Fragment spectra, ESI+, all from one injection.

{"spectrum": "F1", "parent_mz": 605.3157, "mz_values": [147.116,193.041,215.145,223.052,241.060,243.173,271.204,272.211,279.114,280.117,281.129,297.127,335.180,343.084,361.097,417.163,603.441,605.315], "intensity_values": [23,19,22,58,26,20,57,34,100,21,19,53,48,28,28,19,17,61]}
Unassigned. RT 692 s.

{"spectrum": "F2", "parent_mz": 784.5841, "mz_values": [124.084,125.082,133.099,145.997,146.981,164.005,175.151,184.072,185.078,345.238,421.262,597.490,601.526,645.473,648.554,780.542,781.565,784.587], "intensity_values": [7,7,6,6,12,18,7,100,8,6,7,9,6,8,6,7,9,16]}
Likely formula C44H82NO8P ([M+H]+, ion C44H83NO8P+). Likely class: Glycerophospholipids. RT 721 s.
Annotated peaks: 784.587 = C44H83NO8P+ (precursor); 648.554 = C40H74NO5+

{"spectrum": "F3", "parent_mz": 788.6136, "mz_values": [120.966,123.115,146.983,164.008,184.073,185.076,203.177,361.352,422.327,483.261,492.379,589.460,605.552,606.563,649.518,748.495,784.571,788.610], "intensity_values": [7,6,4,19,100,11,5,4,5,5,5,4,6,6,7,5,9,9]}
Likely the lipid PC 36:1 (C44H86NO8P, [M+H]+). RT 724 s.
Annotated peaks: 788.610 = C44H87NO8P+ (precursor); 649.518 = C36H74O7P+; 606.563 = C42H72NO+; 589.460 = C33H66O6P+; 492.379 = C26H55NO5P+; 422.327 = C25H44NO4+; 146.983 = C4H4O4P+

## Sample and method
Species named by the depositors: Pseudomonas aeruginosa group
Instrument: maXis
This injection: setting: pH 5.5; health: cystic fibrosis; material: sputum culture in artificial CF medium
Title: WinCF pH Experiments
Repository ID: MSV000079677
